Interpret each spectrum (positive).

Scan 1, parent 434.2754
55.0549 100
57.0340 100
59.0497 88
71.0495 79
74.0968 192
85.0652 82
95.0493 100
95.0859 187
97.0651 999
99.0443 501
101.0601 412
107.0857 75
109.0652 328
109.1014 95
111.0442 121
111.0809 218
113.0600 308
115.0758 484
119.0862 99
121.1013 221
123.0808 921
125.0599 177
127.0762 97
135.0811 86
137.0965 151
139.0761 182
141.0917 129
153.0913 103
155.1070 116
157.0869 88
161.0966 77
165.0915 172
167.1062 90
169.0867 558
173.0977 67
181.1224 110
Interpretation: C21H40NO8+; most likely C21H36O8 as [M+NH4]+. No structure assigned. Estimated probability 0.87. RT = 199 s.
Peak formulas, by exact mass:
  55.0549 C4H7+
  57.0340 C3H5O+
  59.0497 C3H7O+
  71.0495 C4H7O+
  85.0652 C5H9O+
  95.0493 C6H7O+
  95.0859 C7H11+
  97.0651 C6H9O+
  99.0443 C5H7O2+
  101.0601 C5H9O2+
  107.0857 C8H11+
  109.0652 C7H9O+
  109.1014 C8H13+
  111.0442 C6H7O2+
  111.0809 C7H11O+
  113.0600 C6H9O2+
  115.0758 C6H11O2+
  119.0862 C9H11+
  121.1013 C9H13+
  125.0599 C7H9O2+
  127.0762 C7H11O2+
  135.0811 C9H11O+
  137.0965 C9H13O+
  139.0761 C8H11O2+
  141.0917 C8H13O2+
  153.0913 C9H13O2+
  155.1070 C9H15O2+
  157.0869 C8H13O3+
  161.0966 C11H13O+
  165.0915 C10H13O2+
  167.1062 C10H15O2+
  169.0867 C9H13O3+
  181.1224 C11H17O2+

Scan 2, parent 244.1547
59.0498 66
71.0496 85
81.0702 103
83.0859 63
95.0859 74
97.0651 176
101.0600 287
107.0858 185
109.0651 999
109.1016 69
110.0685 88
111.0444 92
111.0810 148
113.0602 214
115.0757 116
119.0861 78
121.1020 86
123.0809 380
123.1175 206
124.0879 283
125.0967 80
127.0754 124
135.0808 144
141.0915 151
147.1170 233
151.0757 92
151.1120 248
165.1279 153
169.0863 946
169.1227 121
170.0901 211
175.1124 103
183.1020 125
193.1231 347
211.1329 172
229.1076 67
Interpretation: C12H22NO4+; most likely C12H18O4 as [M+NH4]+. No structure assigned. Estimated probability 0.89. RT = 200 s.
Peak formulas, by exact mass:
  59.0498 C3H7O+
  71.0496 C4H7O+
  81.0702 C6H9+
  83.0859 C6H11+
  95.0859 C7H11+
  97.0651 C6H9O+
  101.0600 C5H9O2+
  107.0858 C8H11+
  109.0651 C7H9O+
  109.1016 C8H13+
  111.0444 C6H7O2+
  111.0810 C7H11O+
  113.0602 C6H9O2+
  115.0757 C6H11O2+
  119.0861 C9H11+
  121.1020 C9H13+
  123.1175 C9H15+
  125.0967 C8H13O+
  127.0754 C7H11O2+
  135.0808 C9H11O+
  141.0915 C8H13O2+
  147.1170 C11H15+
  151.0757 C9H11O2+
  151.1120 C10H15O+
  165.1279 C11H17O+
  169.0863 C9H13O3+
  169.1227 C10H17O2+
  183.1020 C10H15O3+

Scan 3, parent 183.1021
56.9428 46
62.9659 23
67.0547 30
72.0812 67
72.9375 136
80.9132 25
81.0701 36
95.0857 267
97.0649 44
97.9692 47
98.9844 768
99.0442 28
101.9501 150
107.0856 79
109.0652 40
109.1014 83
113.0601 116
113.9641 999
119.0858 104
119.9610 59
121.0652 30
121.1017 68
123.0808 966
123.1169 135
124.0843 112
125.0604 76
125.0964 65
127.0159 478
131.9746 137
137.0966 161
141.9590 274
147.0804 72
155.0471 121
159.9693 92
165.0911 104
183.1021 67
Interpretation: C10H15O3+; most likely C10H14O3 as [M+H]+. No structure assigned. Much of the strong signal is not assigned to this ion. RT = 187 s

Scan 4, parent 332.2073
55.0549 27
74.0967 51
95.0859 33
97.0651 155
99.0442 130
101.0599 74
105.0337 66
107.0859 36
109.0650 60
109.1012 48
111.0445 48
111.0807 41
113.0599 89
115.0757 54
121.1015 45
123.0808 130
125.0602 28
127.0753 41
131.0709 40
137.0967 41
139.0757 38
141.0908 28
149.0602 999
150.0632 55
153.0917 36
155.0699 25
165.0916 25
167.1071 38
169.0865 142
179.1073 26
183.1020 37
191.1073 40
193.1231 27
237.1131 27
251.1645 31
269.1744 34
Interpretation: C16H30NO6+; most likely C16H26O6 as [M+NH4]+. No structure assigned. A better scan would help confirm this. Estimated probability 0.82. RT = 205 s.
Peak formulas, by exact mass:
  97.0651 C6H9O+
  99.0442 C5H7O2+
  101.0599 C5H9O2+
  105.0337 C7H5O+
  109.0650 C7H9O+
  109.1012 C8H13+
  111.0445 C6H7O2+
  111.0807 C7H11O+
  113.0599 C6H9O2+
  115.0757 C6H11O2+
  121.1015 C9H13+
  127.0753 C7H11O2+
  131.0709 C6H11O3+
  137.0967 C9H13O+
  149.0602 C9H9O2+
  169.0865 C9H13O3+

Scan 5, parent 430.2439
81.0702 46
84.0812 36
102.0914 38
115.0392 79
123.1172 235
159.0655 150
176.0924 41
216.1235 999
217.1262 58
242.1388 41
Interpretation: [M+H]+ of C21H35NO8, probably COC(=O)CCC(=O)OCCN1C(C)(C)CC(OC(=O)CCC(=O)OC)CC1(C)C. Likely class: Carboxylic acids and derivatives. Estimated probability 0.78. RT = 174 s.
Ranked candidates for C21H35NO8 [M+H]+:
  0.78 COC(=O)CCC(=O)OCCN1C(C)(C)CC(OC(=O)CCC(=O)OC)CC1(C)C
  0.22 not listed
Peak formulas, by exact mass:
  81.0702 C6H9+
  115.0392 C5H7O3+ from *C(=O)CCC(=O)OC
  123.1172 C9H15+
  159.0655 C7H11O4+ from *CCOC(=O)CCC(=O)OC
  176.0924 C7H14NO4+
  216.1235 C10H18NO4+
  242.1388 C12H20NO4+

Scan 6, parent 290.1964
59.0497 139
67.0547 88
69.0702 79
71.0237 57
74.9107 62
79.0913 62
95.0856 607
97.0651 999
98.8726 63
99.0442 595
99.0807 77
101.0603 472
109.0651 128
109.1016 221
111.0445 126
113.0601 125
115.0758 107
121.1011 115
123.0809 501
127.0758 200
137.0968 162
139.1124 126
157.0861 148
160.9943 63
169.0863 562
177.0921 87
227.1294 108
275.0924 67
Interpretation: C14H28NO5+; most likely C14H24O5 as [M+NH4]+. No structure assigned. Estimated probability 0.87. RT = 193 s.
Peak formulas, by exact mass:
  59.0497 C3H7O+
  67.0547 C5H7+
  69.0702 C5H9+
  95.0856 C7H11+
  97.0651 C6H9O+
  99.0442 C5H7O2+
  99.0807 C6H11O+
  101.0603 C5H9O2+
  109.0651 C7H9O+
  109.1016 C8H13+
  111.0445 C6H7O2+
  113.0601 C6H9O2+
  115.0758 C6H11O2+
  121.1011 C9H13+
  127.0758 C7H11O2+
  137.0968 C9H13O+
  139.1124 C9H15O+
  157.0861 C8H13O3+
  177.0921 C11H13O2+
  227.1294 C12H19O4+

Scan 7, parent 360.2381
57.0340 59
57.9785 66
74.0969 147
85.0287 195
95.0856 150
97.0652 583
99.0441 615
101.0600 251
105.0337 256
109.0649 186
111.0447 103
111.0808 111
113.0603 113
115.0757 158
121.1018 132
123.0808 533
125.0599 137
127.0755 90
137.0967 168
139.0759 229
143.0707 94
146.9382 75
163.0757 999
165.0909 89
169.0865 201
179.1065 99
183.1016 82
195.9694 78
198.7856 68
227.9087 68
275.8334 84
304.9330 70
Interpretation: Formula candidates: C18H34NO6+ (100% of fragment height). Assuming C18H34NO6+: peaks explained: 183.1016 C10H15O3+, 179.1065 C11H15O2+, 169.0865 C9H13O3+, 165.0909 C10H13O2+, 163.0757 C10H11O2+, 143.0707 C7H11O3+, 139.0759 C8H11O2+, 137.0967 C9H13O+, 127.0755 C7H11O2+, 125.0599 C7H9O2+, 121.1018 C9H13+, 115.0757 C6H11O2+, 113.0603 C6H9O2+, 111.0808 C7H11O+, 111.0447 C6H7O2+, 109.0649 C7H9O+, 105.0337 C7H5O+, 101.0600 C5H9O2+, 99.0441 C5H7O2+, 97.0652 C6H9O+, 95.0856 C7H11+, 85.0287 C4H5O2+, 74.0969 C4H12N+, 57.0340 C3H5O+. RT = 207 s

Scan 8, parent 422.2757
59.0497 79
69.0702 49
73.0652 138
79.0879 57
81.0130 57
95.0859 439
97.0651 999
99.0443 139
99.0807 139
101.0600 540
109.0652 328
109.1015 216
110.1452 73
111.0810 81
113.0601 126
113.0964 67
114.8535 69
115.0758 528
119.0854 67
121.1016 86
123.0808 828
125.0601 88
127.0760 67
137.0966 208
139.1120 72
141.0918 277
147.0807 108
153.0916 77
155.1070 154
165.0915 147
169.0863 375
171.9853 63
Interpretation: C20H40NO8+; most likely C20H36O8 as [M+NH4]+. No structure assigned. Estimated probability 0.75. RT = 188 s.
Peak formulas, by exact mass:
  59.0497 C3H7O+
  69.0702 C5H9+
  73.0652 C4H9O+
  95.0859 C7H11+
  97.0651 C6H9O+
  99.0443 C5H7O2+
  99.0807 C6H11O+
  101.0600 C5H9O2+
  109.0652 C7H9O+
  109.1015 C8H13+
  111.0810 C7H11O+
  113.0601 C6H9O2+
  113.0964 C7H13O+
  115.0758 C6H11O2+
  119.0854 C9H11+
  121.1016 C9H13+
  125.0601 C7H9O2+
  127.0760 C7H11O2+
  137.0966 C9H13O+
  139.1120 C9H15O+
  141.0918 C8H13O2+
  147.0807 C10H11O+
  153.0916 C9H13O2+
  155.1070 C9H15O2+
  165.0915 C10H13O2+
  169.0863 C9H13O3+

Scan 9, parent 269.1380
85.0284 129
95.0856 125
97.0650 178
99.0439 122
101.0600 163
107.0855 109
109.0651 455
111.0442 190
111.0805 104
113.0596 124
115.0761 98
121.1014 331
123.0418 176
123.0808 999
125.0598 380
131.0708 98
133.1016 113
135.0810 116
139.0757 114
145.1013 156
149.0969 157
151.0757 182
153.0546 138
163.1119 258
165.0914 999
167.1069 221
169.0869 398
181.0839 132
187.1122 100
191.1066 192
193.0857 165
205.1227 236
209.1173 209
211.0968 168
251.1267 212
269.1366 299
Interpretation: Ion formula C14H21O5+; adduct and structure open. A better scan would help confirm this. Estimated probability 0.95. RT = 177 s.
Peak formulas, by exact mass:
  85.0284 C4H5O2+
  95.0856 C7H11+
  97.0650 C6H9O+
  99.0439 C5H7O2+
  101.0600 C5H9O2+
  107.0855 C8H11+
  109.0651 C7H9O+
  111.0442 C6H7O2+
  111.0805 C7H11O+
  113.0596 C6H9O2+
  115.0761 C6H11O2+
  121.1014 C9H13+
  125.0598 C7H9O2+
  131.0708 C6H11O3+
  133.1016 C10H13+
  135.0810 C9H11O+
  139.0757 C8H11O2+
  145.1013 C11H13+
  149.0969 C10H13O+
  151.0757 C9H11O2+
  153.0546 C8H9O3+
  163.1119 C11H15O+
  165.0914 C10H13O2+
  167.1069 C10H15O2+
  169.0869 C9H13O3+
  187.1122 C13H15O+
  191.1066 C12H15O2+
  193.0857 C11H13O3+
  205.1227 C13H17O2+
  209.1173 C12H17O3+
  211.0968 C11H15O4+
  269.1366 C14H21O5+ (precursor)

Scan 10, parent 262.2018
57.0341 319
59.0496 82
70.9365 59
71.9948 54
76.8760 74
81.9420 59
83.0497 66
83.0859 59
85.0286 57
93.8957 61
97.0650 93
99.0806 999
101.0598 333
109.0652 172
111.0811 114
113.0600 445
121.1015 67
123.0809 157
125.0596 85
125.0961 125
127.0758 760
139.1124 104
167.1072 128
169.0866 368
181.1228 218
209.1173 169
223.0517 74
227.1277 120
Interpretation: C13H28NO4+; most likely C13H24O4 as [M+NH4]+. No structure assigned. Estimated probability 0.87. RT = 185 s.
Peak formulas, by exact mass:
  57.0341 C3H5O+
  59.0496 C3H7O+
  83.0497 C5H7O+
  83.0859 C6H11+
  85.0286 C4H5O2+
  97.0650 C6H9O+
  99.0806 C6H11O+
  101.0598 C5H9O2+
  109.0652 C7H9O+
  111.0811 C7H11O+
  113.0600 C6H9O2+
  121.1015 C9H13+
  125.0596 C7H9O2+
  125.0961 C8H13O+
  127.0758 C7H11O2+
  139.1124 C9H15O+
  167.1072 C10H15O2+
  181.1228 C11H17O2+

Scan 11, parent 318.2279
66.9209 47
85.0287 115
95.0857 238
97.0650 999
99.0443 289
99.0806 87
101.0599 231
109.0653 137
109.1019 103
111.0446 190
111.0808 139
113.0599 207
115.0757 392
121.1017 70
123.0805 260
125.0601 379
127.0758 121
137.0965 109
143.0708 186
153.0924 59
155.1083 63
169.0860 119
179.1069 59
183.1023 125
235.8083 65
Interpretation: C16H32NO5+; most likely C16H28O5 as [M+NH4]+. No structure assigned. Estimated probability 0.87. RT = 192 s.
Peak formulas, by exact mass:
  85.0287 C4H5O2+
  95.0857 C7H11+
  97.0650 C6H9O+
  99.0443 C5H7O2+
  99.0806 C6H11O+
  101.0599 C5H9O2+
  109.0653 C7H9O+
  109.1019 C8H13+
  111.0446 C6H7O2+
  111.0808 C7H11O+
  113.0599 C6H9O2+
  115.0757 C6H11O2+
  121.1017 C9H13+
  125.0601 C7H9O2+
  127.0758 C7H11O2+
  137.0965 C9H13O+
  143.0708 C7H11O3+
  153.0924 C9H13O2+
  169.0860 C9H13O3+

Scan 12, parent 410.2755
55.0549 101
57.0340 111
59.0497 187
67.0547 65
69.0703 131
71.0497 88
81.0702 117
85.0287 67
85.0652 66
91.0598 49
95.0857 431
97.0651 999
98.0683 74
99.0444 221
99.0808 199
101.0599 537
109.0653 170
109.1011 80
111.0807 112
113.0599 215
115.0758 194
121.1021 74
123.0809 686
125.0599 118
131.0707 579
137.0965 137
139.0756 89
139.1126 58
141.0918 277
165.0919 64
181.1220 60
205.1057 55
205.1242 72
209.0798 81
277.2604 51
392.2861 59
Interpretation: C19H40NO8+; most likely C19H36O8 as [M+NH4]+. No structure assigned. Estimated probability 0.81. RT = 192 s.
Peak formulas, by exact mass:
  55.0549 C4H7+
  57.0340 C3H5O+
  59.0497 C3H7O+
  67.0547 C5H7+
  69.0703 C5H9+
  71.0497 C4H7O+
  81.0702 C6H9+
  85.0287 C4H5O2+
  85.0652 C5H9O+
  95.0857 C7H11+
  97.0651 C6H9O+
  99.0444 C5H7O2+
  99.0808 C6H11O+
  101.0599 C5H9O2+
  109.0653 C7H9O+
  109.1011 C8H13+
  111.0807 C7H11O+
  113.0599 C6H9O2+
  115.0758 C6H11O2+
  121.1021 C9H13+
  125.0599 C7H9O2+
  131.0707 C6H11O3+
  137.0965 C9H13O+
  139.0756 C8H11O2+
  139.1126 C9H15O+
  141.0918 C8H13O2+
  165.0919 C10H13O2+
  181.1220 C11H17O2+

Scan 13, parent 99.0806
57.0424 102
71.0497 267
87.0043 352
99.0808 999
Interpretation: C6H11O+; most likely C6H10O as [M+H]+. No structure assigned. RT = 184 s

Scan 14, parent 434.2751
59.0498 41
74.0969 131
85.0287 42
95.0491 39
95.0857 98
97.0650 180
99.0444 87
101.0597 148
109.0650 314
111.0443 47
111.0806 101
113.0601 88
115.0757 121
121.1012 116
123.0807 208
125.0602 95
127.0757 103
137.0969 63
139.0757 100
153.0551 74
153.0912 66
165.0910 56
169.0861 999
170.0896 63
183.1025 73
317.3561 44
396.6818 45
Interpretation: C21H40NO8+; most likely C21H36O8 as [M+NH4]+. No structure assigned. Estimated probability 0.86. RT = 176 s.
Peak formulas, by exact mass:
  59.0498 C3H7O+
  85.0287 C4H5O2+
  95.0857 C7H11+
  97.0650 C6H9O+
  99.0444 C5H7O2+
  101.0597 C5H9O2+
  109.0650 C7H9O+
  111.0443 C6H7O2+
  111.0806 C7H11O+
  113.0601 C6H9O2+
  115.0757 C6H11O2+
  121.1012 C9H13+
  125.0602 C7H9O2+
  127.0757 C7H11O2+
  137.0969 C9H13O+
  139.0757 C8H11O2+
  153.0551 C8H9O3+
  153.0912 C9H13O2+
  165.0910 C10H13O2+
  169.0861 C9H13O3+
  183.1025 C10H15O3+

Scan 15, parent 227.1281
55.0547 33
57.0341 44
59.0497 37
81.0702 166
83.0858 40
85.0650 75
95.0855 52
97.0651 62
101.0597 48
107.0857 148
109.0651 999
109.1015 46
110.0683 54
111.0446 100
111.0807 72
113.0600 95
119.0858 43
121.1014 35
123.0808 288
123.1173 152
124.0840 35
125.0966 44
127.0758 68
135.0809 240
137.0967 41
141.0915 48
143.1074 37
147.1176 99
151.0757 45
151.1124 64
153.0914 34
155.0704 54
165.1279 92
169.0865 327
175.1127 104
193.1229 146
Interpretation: C12H19O4+; most likely C12H18O4 as [M+H]+. No structure assigned. Estimated probability 0.87. RT = 183 s.
Peak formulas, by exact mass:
  57.0341 C3H5O+
  81.0702 C6H9+
  85.0650 C5H9O+
  95.0855 C7H11+
  97.0651 C6H9O+
  101.0597 C5H9O2+
  107.0857 C8H11+
  109.0651 C7H9O+
  109.1015 C8H13+
  111.0446 C6H7O2+
  111.0807 C7H11O+
  113.0600 C6H9O2+
  119.0858 C9H11+
  123.1173 C9H15+
  125.0966 C8H13O+
  127.0758 C7H11O2+
  135.0809 C9H11O+
  137.0967 C9H13O+
  141.0915 C8H13O2+
  147.1176 C11H15+
  151.0757 C9H11O2+
  151.1124 C10H15O+
  155.0704 C8H11O3+
  165.1279 C11H17O+
  169.0865 C9H13O3+

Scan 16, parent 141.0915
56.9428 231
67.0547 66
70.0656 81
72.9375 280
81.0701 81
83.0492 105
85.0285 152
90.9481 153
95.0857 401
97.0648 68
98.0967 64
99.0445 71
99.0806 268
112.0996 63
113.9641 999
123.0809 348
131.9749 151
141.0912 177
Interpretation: C8H13O2+; most likely C8H12O2 as [M+H]+. No structure assigned. Much of the strong signal is not assigned to this ion. RT = 203 s

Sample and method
Mass spectrometer: Q Exactive
Method: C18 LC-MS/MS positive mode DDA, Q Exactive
Run type: blank
Study: phase 3 300 human teeth samples
Tags: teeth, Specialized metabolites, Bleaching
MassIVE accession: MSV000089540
